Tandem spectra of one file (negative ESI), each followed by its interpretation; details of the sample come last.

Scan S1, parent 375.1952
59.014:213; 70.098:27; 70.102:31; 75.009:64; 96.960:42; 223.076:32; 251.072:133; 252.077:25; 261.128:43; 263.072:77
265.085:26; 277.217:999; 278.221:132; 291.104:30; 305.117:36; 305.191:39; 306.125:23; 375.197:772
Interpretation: Losses from the precursor: H3PO4 to 277.217. By mass alone: 75.009 C2H3O3-, 59.014 C2H3O2-. No confident formula. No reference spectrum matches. Collision energy 27.5.

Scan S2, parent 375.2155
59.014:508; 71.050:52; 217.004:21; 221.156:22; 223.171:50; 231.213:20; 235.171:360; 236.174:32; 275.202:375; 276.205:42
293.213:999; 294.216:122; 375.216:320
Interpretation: By mass alone: 71.050 C4H7O-, 59.014 C2H3O2-. No confident formula. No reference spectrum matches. Collision energy 27.5.

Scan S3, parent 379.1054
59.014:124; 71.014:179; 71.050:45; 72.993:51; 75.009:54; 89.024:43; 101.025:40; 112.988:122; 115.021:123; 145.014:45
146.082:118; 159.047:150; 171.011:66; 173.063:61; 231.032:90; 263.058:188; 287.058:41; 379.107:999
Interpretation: By mass alone: 146.082 C6H12NO3-, 145.014 C5H5O5-, 101.025 C4H5O3-, 89.024 C3H5O3-, 75.009 C2H3O3-, 72.993 C2HO3-, 71.050 C4H7O-, 71.014 C3H3O2-, 59.014 C2H3O2-. Possible markers: 89.024 (lactate). No confident formula. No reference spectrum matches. Collision energy 27.5.

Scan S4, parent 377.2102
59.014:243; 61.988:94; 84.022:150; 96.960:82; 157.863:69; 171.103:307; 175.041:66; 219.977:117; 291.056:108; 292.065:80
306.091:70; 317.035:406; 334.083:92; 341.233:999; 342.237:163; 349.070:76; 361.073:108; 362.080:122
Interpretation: Losses from the precursor: HCl to 341.233. By mass alone: 171.103 C9H15O3-, 59.014 C2H3O2-. No confident formula. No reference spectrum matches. Collision energy 27.5.

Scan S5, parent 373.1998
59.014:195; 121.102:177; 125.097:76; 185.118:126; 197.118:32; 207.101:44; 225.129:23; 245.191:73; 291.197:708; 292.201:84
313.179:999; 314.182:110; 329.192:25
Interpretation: Losses from the precursor: C2H4O2 to 313.179. By mass alone: 125.097 C8H13O-, 121.102 C9H13-, 59.014 C2H3O2-. No confident formula. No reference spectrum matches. Collision energy 27.5.

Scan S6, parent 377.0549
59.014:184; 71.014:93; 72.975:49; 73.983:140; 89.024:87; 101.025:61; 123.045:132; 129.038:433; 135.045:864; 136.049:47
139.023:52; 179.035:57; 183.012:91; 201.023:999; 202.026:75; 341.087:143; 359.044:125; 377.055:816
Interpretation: Ion formula probably C14H17O10S-. Collision energy 27.5.
Assigned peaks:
377.055 C14H17O10S- precursor
359.044 C14H15O9S- (H2O lost)
201.023 C8H9O4S- (C6H8O6 lost)
183.012 C8H7O3S- (C6H10O7 lost)
179.035 C9H7O4- (C5H10O6S lost)
139.023 C7H7OS-
135.045 C8H7O2-
129.038 C6H9OS-
123.045 C7H7O2-
101.025 C4H5O3-
89.024 C3H5O3-
72.975 C2HOS-
71.014 C3H3O2-
59.014 C2H3O2-

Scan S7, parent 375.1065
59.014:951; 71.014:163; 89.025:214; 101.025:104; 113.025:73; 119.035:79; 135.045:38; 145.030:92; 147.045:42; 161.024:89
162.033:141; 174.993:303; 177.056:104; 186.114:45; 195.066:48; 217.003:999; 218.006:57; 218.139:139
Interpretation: By mass alone: 119.035 C4H7O4-, 113.025 C5H5O3-, 101.025 C4H5O3-, 89.025 C3H5O3-, 71.014 C3H3O2-, 59.014 C2H3O2-. Possible markers: 89.025 (lactate). No confident formula. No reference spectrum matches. Collision energy 27.5.

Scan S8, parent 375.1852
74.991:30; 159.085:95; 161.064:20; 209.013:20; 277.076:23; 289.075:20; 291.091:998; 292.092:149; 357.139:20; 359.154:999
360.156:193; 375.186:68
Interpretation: Formula candidates: C18H31O6S- (score 0.15, explains 76%). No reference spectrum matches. Collision energy 27.5.

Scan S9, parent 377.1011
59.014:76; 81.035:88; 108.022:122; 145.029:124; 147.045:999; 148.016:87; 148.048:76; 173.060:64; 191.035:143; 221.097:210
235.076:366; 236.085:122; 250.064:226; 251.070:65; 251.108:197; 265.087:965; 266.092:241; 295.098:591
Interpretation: By mass alone: 81.035 C5H5O-, 59.014 C2H3O2-. No confident formula. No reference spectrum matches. Collision energy 27.5.

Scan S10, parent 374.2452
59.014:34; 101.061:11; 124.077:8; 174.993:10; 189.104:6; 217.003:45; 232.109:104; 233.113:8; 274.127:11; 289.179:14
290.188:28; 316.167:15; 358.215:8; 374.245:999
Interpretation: Likely formula C21H33N3O3 ([M-H]-, ion C21H32N3O3-). Collision energy 27.5.
Assigned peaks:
374.245 C21H32N3O3- precursor
358.215 C20H28N3O3- (CH4 lost)
316.167 C17H22N3O3- (C4H10 lost)
290.188 C16H24N3O2- (C5H8O lost)
289.179 C16H23N3O2-•
232.109 C12H14N3O2- (C9H18O lost)
189.104 C11H13N2O- (C10H19NO2 lost)
124.077 C7H10NO-
101.061 C5H9O2-
59.014 C2H3O2-
Candidates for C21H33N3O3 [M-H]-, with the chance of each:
CC(C)(C)C(=O)Nc1cc(NC(=O)C(C)(C)C)cc(NC(=O)C(C)(C)C)c1, p=0.47
CC(C)(C)C(=O)Nc1ccc(NC(=O)C(C)(C)C)c(NC(=O)C(C)(C)C)c1, p=0.04
N-[3,5-bis(2-methylbutanoylamino)phenyl]-2-methylbutanamide, CCC(C)C(=O)Nc1cc(NC(=O)C(C)CC)cc(NC(=O)C(C)CC)c1, p=0.04
other, p=0.45

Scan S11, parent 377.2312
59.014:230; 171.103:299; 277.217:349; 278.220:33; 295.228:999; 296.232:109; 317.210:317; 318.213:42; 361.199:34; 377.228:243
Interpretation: Losses from the precursor: C2H4O2 to 317.210. By mass alone: 171.103 C9H15O3-, 59.014 C2H3O2-. No confident formula. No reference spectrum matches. Collision energy 27.5.

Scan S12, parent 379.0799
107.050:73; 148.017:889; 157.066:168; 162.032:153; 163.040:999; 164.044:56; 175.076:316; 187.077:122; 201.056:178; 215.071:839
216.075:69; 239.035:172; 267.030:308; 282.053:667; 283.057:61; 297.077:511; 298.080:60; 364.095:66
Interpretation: By mass alone: 157.066 C11H9O-, 107.050 C7H7O-. No confident formula. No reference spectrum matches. Collision energy 27.5.

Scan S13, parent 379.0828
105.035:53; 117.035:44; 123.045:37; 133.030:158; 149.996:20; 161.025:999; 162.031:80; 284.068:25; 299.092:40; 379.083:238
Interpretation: Likely formula C21H16O7 ([M-H]-, ion C21H15O7-). Collision energy 27.5.
Assigned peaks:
379.083 C21H15O7- precursor
161.025 C9H5O3-
133.030 C8H5O2-
117.035 C8H5O-
105.035 C7H5O-
Candidates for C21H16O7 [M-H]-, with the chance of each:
Coumetarol, COCC(c1c(O)c2ccccc2oc1=O)c1c(O)c2ccccc2oc1=O, p=0.39
other, p=0.61

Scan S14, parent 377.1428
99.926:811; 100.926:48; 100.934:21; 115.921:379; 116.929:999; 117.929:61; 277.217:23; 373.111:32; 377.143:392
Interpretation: Reads as iron adduct ion (FeC16H32NO3Cl-). Collision energy 27.5.

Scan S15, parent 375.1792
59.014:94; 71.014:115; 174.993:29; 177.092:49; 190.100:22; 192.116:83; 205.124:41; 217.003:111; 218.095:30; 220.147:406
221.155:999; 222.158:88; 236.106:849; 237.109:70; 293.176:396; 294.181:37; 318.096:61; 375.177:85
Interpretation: By mass alone: 71.014 C3H3O2-, 59.014 C2H3O2-. No confident formula. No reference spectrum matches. Collision energy 27.5.

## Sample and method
Study organism: Amorpha fruticosa
Mass spectrometer: Q Exactive
Data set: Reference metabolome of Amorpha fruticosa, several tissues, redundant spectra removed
